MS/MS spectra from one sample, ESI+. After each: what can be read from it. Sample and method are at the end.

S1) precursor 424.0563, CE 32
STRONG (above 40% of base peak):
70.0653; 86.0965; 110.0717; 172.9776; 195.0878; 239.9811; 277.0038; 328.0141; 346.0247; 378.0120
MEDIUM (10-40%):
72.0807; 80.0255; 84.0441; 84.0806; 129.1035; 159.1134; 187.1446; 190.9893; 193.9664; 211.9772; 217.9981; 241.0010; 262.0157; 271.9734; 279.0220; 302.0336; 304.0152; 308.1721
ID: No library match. Formula: undetermined. Fragments with one fitting formula: 159.1134 C7H15N2O2+, 110.0717 C5H8N3+, 86.0965 C5H12N+, 84.0806 C5H10N+, 84.0441 C4H6NO+, 72.0807 C4H10N+, 70.0653 C4H8N+. Commonly read as 110.0717 (histidine immonium), 86.0965 (leucine or isoleucine immonium), 84.0806 (lysine or pipecolate immonium), though other structures fit. Retention time: 5.0 min.

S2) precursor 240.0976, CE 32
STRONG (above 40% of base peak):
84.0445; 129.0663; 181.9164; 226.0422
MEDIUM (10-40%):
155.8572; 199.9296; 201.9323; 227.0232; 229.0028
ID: Ion formula probably C10H14N3O4+. Retention time: 5.1 min.

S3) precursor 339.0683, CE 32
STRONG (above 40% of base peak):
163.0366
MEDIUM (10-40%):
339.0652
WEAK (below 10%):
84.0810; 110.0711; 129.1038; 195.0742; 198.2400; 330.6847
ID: Likely formula C13H16O9 ([M+Na]+, ion C13H16NaO9+). This ion alone may not settle the call. Retention time: 5.1 min.
Peaks:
163.0366 = C7H8NaO3+ (loss of C6H8O6)
339.0652 = C13H16NaO9+ precursor

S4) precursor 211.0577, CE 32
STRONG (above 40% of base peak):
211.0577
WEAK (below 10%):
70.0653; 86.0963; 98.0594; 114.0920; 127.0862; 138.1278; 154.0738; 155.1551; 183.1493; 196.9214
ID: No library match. Formula: undetermined. Retention time: 5.0 min.

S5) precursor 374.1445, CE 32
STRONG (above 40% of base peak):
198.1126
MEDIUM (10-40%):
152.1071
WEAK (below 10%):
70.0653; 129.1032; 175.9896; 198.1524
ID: Ion formula probably C16H24NO9+. Retention time: 5.1 min.
Peaks:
70.0653 = C4H8N+
152.1071 = C9H14NO+
198.1126 = C10H16NO3+ (loss of C6H8O6)

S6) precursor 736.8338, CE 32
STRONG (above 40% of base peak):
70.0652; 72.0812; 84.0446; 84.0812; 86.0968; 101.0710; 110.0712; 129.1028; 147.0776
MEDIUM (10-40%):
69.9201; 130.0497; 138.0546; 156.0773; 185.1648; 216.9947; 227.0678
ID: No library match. Formula: undetermined. Fragments with one fitting formula: 130.0497 C5H8NO3+, 129.1028 C6H13N2O+, 110.0712 C5H8N3+, 101.0710 C4H9N2O+, 86.0968 C5H12N+, 84.0812 C5H10N+, 84.0446 C4H6NO+, 72.0812 C4H10N+, 70.0652 C4H8N+. Commonly read as 110.0712 (histidine immonium), 86.0968 (leucine or isoleucine immonium), 84.0812 (lysine or pipecolate immonium), though other structures fit. Retention time: 5.0 min.

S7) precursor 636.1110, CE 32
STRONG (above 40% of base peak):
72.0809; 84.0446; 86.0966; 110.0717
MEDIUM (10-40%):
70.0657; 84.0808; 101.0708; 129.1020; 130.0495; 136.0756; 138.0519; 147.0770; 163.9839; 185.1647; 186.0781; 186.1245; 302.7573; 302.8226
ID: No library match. Formula: undetermined. Fragments with one fitting formula: 147.0770 C5H11N2O3+, 136.0756 C8H10NO+, 130.0495 C5H8NO3+, 129.1020 C6H13N2O+, 110.0717 C5H8N3+, 101.0708 C4H9N2O+, 86.0966 C5H12N+, 84.0808 C5H10N+, 84.0446 C4H6NO+, 72.0809 C4H10N+, 70.0657 C4H8N+. Commonly read as 136.0756 (tyrosine immonium), 110.0717 (histidine immonium), 86.0966 (leucine or isoleucine immonium), though other structures fit. The spectrum may be mixed. Retention time: 5.1 min.

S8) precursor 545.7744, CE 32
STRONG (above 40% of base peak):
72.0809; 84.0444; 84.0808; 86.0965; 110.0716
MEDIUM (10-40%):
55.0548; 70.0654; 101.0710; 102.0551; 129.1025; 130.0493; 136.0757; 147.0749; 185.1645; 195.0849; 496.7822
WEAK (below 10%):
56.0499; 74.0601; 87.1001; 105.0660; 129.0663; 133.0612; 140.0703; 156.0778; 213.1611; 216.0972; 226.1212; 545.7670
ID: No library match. Formula: undetermined. Fragments with one fitting formula: 140.0703 C7H10NO2+, 136.0757 C8H10NO+, 129.1025 C6H13N2O+, 129.0663 C5H9N2O2+, 110.0716 C5H8N3+, 105.0660 C3H9N2O2+, 102.0551 C4H8NO2+, 101.0710 C4H9N2O+, 86.0965 C5H12N+, 84.0808 C5H10N+, 84.0444 C4H6NO+, 74.0601 C3H8NO+, 72.0809 C4H10N+, 70.0654 C4H8N+, 56.0499 C3H6N+, 55.0548 C4H7+. Commonly read as 136.0757 (tyrosine immonium), 110.0716 (histidine immonium), 86.0965 (leucine or isoleucine immonium), though other structures fit. The spectrum may be mixed. Retention time: 5.1 min.

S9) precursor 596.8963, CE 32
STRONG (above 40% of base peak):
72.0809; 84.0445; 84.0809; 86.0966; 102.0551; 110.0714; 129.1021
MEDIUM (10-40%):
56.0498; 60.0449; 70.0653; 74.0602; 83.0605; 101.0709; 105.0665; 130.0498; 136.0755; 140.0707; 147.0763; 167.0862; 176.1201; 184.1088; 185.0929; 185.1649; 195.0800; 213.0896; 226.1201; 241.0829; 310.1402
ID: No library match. Formula: undetermined. Fragments with one fitting formula: 167.0862 C13H11+, 147.0763 C5H11N2O3+, 140.0707 C7H10NO2+, 136.0755 C8H10NO+, 130.0498 C5H8NO3+, 129.1021 C6H13N2O+, 110.0714 C5H8N3+, 105.0665 C3H9N2O2+, 102.0551 C4H8NO2+, 101.0709 C4H9N2O+, 86.0966 C5H12N+, 84.0809 C5H10N+, 84.0445 C4H6NO+, 83.0605 C4H7N2+, 74.0602 C3H8NO+, 72.0809 C4H10N+, 70.0653 C4H8N+, 60.0449 C2H6NO+, 56.0498 C3H6N+. Commonly read as 136.0755 (tyrosine immonium), 110.0714 (histidine immonium), 86.0966 (leucine or isoleucine immonium), though other structures fit. The spectrum may be mixed. Retention time: 5.1 min.

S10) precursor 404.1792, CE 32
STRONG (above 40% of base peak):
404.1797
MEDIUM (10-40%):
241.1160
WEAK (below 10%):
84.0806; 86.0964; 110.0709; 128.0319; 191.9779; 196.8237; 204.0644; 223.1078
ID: Tentatively Tyr-Leu-Ser, CC(C)CC(NC(=O)C(N)Cc1ccc(O)cc1)C(=O)NC(CO)C(=O)O or a related isomer (C18H27N3O6, [M+Na]+). Retention time: 5.0 min.
Peaks:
84.0806 = C5H10N+
86.0964 = C5H12N+
110.0709 = C5H8N3+
128.0319 = C3H7NNaO3+
223.1078 = C11H15N2O3+ (loss of C7H12NNaO3)
241.1160 = C9H18N2NaO4+ (loss of C9H9NO2)
404.1797 = C18H27N3NaO6+ precursor

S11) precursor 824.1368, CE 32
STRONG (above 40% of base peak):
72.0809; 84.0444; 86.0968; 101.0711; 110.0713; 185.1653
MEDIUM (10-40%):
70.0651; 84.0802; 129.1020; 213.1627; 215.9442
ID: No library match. Formula: undetermined. Fragments with one fitting formula: 129.1020 C6H13N2O+, 110.0713 C5H8N3+, 101.0711 C4H9N2O+, 86.0968 C5H12N+, 84.0802 C5H10N+, 84.0444 C4H6NO+, 72.0809 C4H10N+, 70.0651 C4H8N+. Commonly read as 110.0713 (histidine immonium), 86.0968 (leucine or isoleucine immonium), 84.0802 (lysine or pipecolate immonium), though other structures fit. Retention time: 5.1 min.

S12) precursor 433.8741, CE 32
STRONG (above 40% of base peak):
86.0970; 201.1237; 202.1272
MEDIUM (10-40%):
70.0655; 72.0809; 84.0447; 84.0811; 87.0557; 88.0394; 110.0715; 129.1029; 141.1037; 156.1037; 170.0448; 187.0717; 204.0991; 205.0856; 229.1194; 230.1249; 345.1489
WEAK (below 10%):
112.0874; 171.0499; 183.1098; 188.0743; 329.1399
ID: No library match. Formula: undetermined. Fragments with one fitting formula: 129.1029 C6H13N2O+, 112.0874 C5H10N3+, 110.0715 C5H8N3+, 88.0394 C3H6NO2+, 87.0557 C3H7N2O+, 86.0970 C5H12N+, 84.0811 C5H10N+, 84.0447 C4H6NO+, 72.0809 C4H10N+, 70.0655 C4H8N+. Commonly read as 110.0715 (histidine immonium), 86.0970 (leucine or isoleucine immonium), 84.0811 (lysine or pipecolate immonium), though other structures fit. The spectrum may be mixed. Retention time: 5.0 min.

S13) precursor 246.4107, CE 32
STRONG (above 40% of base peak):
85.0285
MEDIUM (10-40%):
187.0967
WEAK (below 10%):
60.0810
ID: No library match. Formula: undetermined. The spectrum may be mixed. Retention time: 5.0 min.

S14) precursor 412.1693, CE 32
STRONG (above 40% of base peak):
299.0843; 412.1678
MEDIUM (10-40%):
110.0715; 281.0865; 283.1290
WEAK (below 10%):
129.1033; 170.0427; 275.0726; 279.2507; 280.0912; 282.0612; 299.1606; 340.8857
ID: Tentatively Glu-Glu-Leu, CC(C)CC(NC(=O)C(CCC(=O)O)NC(=O)C(N)CCC(=O)O)C(=O)O or a related isomer (C16H27N3O8, [M+Na]+). This ion alone may not settle the call. Retention time: 5.0 min.
Peaks:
110.0715 = C5H8N3+
129.1033 = C6H13N2O+
170.0427 = C5H9NNaO4+
280.0912 = C10H15N3NaO5+ (loss of C6H12O3)
283.1290 = C13H19N2O5+ (loss of C3H8NNaO3)
299.0843 = C10H16N2NaO7+ (loss of C6H11NO)
299.1606 = C14H23N2O5+ (loss of C2H4NNaO3)
412.1678 = C16H27N3NaO8+ precursor

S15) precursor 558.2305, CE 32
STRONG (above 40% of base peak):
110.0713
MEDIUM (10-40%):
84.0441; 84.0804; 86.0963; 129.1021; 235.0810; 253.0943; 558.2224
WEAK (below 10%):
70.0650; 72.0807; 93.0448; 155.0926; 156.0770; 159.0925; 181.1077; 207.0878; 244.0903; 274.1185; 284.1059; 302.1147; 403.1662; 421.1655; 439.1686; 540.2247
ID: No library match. Ranked ion formulas (unconfirmed): C25H32N7O8+ (93% of fragment height). Fragments with one fitting formula: 156.0770 C6H10N3O2+, 129.1021 C6H13N2O+, 110.0713 C5H8N3+, 86.0963 C5H12N+, 84.0804 C5H10N+, 84.0441 C4H6NO+, 72.0807 C4H10N+, 70.0650 C4H8N+. Commonly read as 110.0713 (histidine immonium), 86.0963 (leucine or isoleucine immonium), though other structures fit. Retention time: 5.1 min.

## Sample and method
Organism: Homo sapiens
Mass spectrometer: Thermo Q Exactive HF-X Orbitrap
This injection: material: seminal plasma; clinical group: normal semen quality; birth outcome: Live birth; chromatography: Reversed phase; Acquity UPLC HSS T3 C18 (100 x 2.1mm, 1.8um); seminal quality: NSQ
Data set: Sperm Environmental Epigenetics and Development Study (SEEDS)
